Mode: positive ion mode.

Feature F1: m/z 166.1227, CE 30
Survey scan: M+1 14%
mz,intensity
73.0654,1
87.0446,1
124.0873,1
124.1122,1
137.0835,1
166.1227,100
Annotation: Best ion formula, uncertain: C10H16NO+. Retention 27.9 min.

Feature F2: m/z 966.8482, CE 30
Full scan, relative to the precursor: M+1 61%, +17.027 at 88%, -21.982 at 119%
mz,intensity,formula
71.0862,5,C5H11+
74.0971,5,
88.1126,100,
102.1281,5,
Annotation: Best ion formula, uncertain: C62H112NO6+. (p = 0.83). Retention 27.9 min.

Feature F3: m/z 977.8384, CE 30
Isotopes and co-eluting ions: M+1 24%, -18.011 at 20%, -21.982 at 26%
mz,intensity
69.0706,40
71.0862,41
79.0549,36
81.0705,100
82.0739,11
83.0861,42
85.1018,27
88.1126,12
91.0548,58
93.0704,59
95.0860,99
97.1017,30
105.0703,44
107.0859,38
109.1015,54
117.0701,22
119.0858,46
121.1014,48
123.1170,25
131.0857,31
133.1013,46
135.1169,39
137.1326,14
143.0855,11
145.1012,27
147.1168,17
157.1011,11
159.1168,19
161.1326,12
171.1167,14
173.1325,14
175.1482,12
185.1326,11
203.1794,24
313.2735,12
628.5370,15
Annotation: Best ion formula, uncertain: C63H110NO6+. Retention 28.1 min.

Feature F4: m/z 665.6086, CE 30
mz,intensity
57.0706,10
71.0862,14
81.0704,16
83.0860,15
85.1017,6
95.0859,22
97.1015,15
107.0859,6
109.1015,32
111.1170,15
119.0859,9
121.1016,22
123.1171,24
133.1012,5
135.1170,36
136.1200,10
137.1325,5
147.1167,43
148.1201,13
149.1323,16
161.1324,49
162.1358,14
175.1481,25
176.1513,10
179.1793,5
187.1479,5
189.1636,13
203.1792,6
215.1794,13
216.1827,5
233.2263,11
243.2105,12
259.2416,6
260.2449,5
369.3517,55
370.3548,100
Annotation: Best ion formula, uncertain: C45H78NO2+. What was isolated is the M+1 isotope of that ion. (p = 0.57). Retention 28.1 min.

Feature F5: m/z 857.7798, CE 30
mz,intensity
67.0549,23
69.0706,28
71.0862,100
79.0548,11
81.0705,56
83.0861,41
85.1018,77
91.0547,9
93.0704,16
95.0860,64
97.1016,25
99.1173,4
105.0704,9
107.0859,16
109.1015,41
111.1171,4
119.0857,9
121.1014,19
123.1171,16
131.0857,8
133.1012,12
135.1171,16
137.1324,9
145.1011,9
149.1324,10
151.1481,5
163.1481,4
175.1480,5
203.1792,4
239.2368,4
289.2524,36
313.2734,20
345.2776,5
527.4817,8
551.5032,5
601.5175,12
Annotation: Fragments with one fitting formula: 151.1481 C11H19+, 149.1324 C11H17+, 145.1011 C11H13+, 137.1324 C10H17+, 135.1171 C10H15+, 133.1012 C10H13+, 131.0857 C10H11+, 123.1171 C9H15+, 121.1014 C9H13+, 119.0857 C9H11+, 109.1015 C8H13+, 107.0859 C8H11+, 105.0704 C8H9+, 97.1016 C7H13+, 95.0860 C7H11+, 93.0704 C7H9+, 91.0547 C7H7+, 85.1018 C6H13+, 83.0861 C6H11+, 81.0705 C6H9+, 79.0548 C6H7+, 71.0862 C5H11+, 69.0706 C5H9+, 67.0549 C5H7+. No formula scored well. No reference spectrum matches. Retention 28.2 min.

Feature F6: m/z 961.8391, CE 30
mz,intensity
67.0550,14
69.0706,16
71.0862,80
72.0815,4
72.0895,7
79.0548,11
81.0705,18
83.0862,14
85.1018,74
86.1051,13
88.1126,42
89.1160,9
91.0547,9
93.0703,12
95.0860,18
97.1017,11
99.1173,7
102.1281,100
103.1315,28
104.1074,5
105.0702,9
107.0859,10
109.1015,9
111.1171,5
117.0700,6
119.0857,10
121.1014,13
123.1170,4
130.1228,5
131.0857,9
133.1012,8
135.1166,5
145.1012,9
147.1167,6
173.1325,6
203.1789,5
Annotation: Fragments with one fitting formula: 173.1325 C13H17+, 147.1167 C11H15+, 145.1012 C11H13+, 135.1166 C10H15+, 133.1012 C10H13+, 131.0857 C10H11+, 130.1228 C7H16NO+, 121.1014 C9H13+, 119.0857 C9H11+, 117.0700 C9H9+, 109.1015 C8H13+, 107.0859 C8H11+, 105.0702 C8H9+, 102.1281 C6H16N+, 99.1173 C7H15+, 97.1017 C7H13+, 95.0860 C7H11+, 93.0703 C7H9+, 91.0547 C7H7+, 88.1126 C5H14N+, 85.1018 C6H13+, 83.0862 C6H11+, 81.0705 C6H9+, 79.0548 C6H7+, 71.0862 C5H11+, 69.0706 C5H9+, 67.0550 C5H7+. No formula scored well. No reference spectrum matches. Retention 28.2 min.

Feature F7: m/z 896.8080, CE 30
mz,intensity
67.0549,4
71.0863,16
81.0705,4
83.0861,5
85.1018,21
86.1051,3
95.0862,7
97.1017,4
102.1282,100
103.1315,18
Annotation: Fragments with one fitting formula: 102.1282 C6H16N+, 95.0862 C7H11+, 85.1018 C6H13+, 71.0863 C5H11+. No formula scored well. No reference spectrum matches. Retention 28.4 min.

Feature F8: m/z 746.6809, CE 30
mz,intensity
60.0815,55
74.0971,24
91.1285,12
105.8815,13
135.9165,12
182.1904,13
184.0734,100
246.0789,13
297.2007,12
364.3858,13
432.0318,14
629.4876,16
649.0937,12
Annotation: Fragments with one fitting formula: 74.0971 C4H12N+, 60.0815 C3H10N+. No formula scored well. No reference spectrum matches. Retention 28.4 min.

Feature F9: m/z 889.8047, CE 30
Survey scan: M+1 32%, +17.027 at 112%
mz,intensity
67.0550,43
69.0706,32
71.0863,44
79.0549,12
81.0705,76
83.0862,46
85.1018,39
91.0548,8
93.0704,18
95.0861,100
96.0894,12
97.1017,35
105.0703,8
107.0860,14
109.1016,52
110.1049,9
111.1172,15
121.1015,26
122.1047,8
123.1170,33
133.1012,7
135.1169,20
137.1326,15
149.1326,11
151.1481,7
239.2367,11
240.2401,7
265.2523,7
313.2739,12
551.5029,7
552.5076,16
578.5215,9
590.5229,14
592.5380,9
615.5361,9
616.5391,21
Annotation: Best ion formula, uncertain: C56H106NO6+. Retention 28.4 min.

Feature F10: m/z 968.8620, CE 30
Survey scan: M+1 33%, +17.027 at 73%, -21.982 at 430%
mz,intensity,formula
67.0550,32,C5H7+
69.0706,35,C5H9+
71.0863,21,C5H11+
74.0971,100,
79.0549,14,C6H7+
81.0705,67,C6H9+
83.0862,40,C6H11+
85.1018,26,C6H13+
88.1126,37,
91.0548,11,C7H7+
93.0704,26,C7H9+
95.0860,79,C7H11+
97.1017,36,C7H13+
102.1282,86,
105.0703,13,C8H9+
107.0859,19,C8H11+
109.1015,44,C8H13+
111.1172,13,C8H15+
119.0858,10,C9H11+
121.1014,32,C9H13+
123.1170,23,C9H15+
131.0856,10,C10H11+
133.1013,10,C10H13+
135.1169,25,C10H15+
137.1324,7,C10H17+
145.1011,9,C11H13+
149.1325,13,C11H17+
159.1168,5,C12H15+
203.1789,7,C15H23+
205.1950,5,C15H25+
265.2524,6,C18H33O+
343.2998,7,C24H39O+
563.5020,6,C36H67O4+
591.5355,9,C38H71O4+
655.5638,6,C43H75O4+
669.5815,9,C44H77O4+
Annotation: Best ion formula, uncertain: C62H114NO6+. (p = 0.74). Retention 28.7 min.

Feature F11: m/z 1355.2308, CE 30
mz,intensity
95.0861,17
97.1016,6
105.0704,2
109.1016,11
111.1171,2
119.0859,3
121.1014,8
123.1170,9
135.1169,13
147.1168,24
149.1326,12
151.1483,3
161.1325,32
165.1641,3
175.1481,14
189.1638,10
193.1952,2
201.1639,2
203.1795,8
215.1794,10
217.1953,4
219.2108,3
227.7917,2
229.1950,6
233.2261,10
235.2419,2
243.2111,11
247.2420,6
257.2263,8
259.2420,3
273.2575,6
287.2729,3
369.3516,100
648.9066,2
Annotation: Fragments with one fitting formula: 161.1325 C12H17+, 149.1326 C11H17+, 147.1168 C11H15+, 135.1169 C10H15+, 123.1170 C9H15+, 121.1014 C9H13+, 109.1016 C8H13+, 97.1016 C7H13+, 95.0861 C7H11+. No formula scored well. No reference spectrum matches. Retention 28.7 min.

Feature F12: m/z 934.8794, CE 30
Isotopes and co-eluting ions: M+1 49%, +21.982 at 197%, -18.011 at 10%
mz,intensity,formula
69.0707,2,
71.0863,5,C5H11+
74.0971,40,
81.0706,3,
83.0862,3,
85.1018,9,C6H13+
88.1127,100,
95.0861,4,
102.1282,55,
103.1315,2,
109.1015,2,
Annotation: Best ion formula, uncertain: C59H116NO6+. (p = 0.61). Retention 28.7 min.

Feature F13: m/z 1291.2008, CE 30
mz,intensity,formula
95.0859,12,C7H11+
107.0859,6,C8H11+
109.1015,12,C8H13+
121.1015,6,C9H13+
135.1170,7,C10H15+
141.1741,6,
147.1169,13,C11H15+
149.1323,8,C11H17+
161.1325,29,C12H17+
163.1478,6,C12H19+
189.1637,9,C14H21+
203.1789,8,C15H23+
259.2420,8,C19H31+
306.8185,6,
369.3516,100,C27H45+
458.1702,6,
522.8707,6,
524.6906,7,
550.1975,7,
745.0100,8,
Annotation: Likely SE 28:1/16:1, CCCCCCC=CCCCCCCCC(=O)OC1CCC2(C)C(=CCC3C2CCC2(C)C(C(C)CCC(C)C(C)C)CCC32)C1 or a close isomer (C44H76O2, [2M+NH4]+). Likely class: Steroids and steroid derivatives. Another ion of the same compound would help confirm this. (p = 0.78). Retention 28.8 min.

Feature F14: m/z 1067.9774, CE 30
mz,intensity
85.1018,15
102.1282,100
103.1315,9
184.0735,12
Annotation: Best ion formula, uncertain: C69H128NO6+. What was isolated is the M+1 isotope of that ion. (p = 0.77). Retention 28.8 min.

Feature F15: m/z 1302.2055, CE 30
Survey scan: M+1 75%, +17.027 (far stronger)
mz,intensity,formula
93.0704,6,C7H9+
95.0860,23,C7H11+
97.1017,10,C7H13+
105.0703,9,C8H9+
107.0859,10,C8H11+
109.1015,26,C8H13+
111.1172,8,C8H15+
119.0857,8,C9H11+
121.1014,11,C9H13+
123.1170,14,C9H15+
133.1013,10,C10H13+
135.1169,33,C10H15+
137.1325,7,C10H17+
147.1168,48,C11H15+
149.1325,20,C11H17+
151.1481,6,C11H19+
161.1324,47,C12H17+
163.1481,6,C12H19+
175.1481,23,C13H19+
179.1794,6,C13H23+
189.1638,13,C14H21+
201.1637,7,C15H21+
203.1794,11,C15H23+
205.1951,5,C15H25+
215.1794,15,C16H23+
217.1951,7,C16H25+
219.2106,5,C16H27+
229.1951,10,C17H25+
233.2263,10,C17H29+
243.2107,15,C18H27+
247.2419,7,C18H31+
257.2263,10,C19H29+
259.2419,12,C19H31+
273.2576,6,C20H33+
287.2733,9,C21H35+
369.3514,100,C27H45+
Annotation: Best ion formula, uncertain: C90H157O4+. (p = 0.69). Retention 28.9 min.

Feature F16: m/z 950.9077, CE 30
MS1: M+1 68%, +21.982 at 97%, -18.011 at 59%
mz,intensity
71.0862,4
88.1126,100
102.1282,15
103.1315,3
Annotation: Best ion formula, uncertain: C60H120NO6+. Likely class: Glycerolipids. (p = 0.73). Retention 29.2 min.

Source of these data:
Source: Homo sapiens
Instrument: Thermo Q Exactive Orbitrap
Study design: Untargeted lipidomics of MiaPaCa-2 pancreatic cancer cells compared between control and cystine limitation stress adapted (CLSA) cells. The study asks how chronic cystine limitation reprograms lipid metabolism.
Preparation in this study: Cells scraped, lipids extracted with methanol/MTBE/water, upper phase dried; reversed-phase C18 LC on Thermo Q Exactive Orbitrap with positive/negative polarity switching.
Strain: MiaPaCa-2
Material: pancreatic cancer cells
Extract: methanol/MTBE/water lipid extraction (upper MTBE phase)
This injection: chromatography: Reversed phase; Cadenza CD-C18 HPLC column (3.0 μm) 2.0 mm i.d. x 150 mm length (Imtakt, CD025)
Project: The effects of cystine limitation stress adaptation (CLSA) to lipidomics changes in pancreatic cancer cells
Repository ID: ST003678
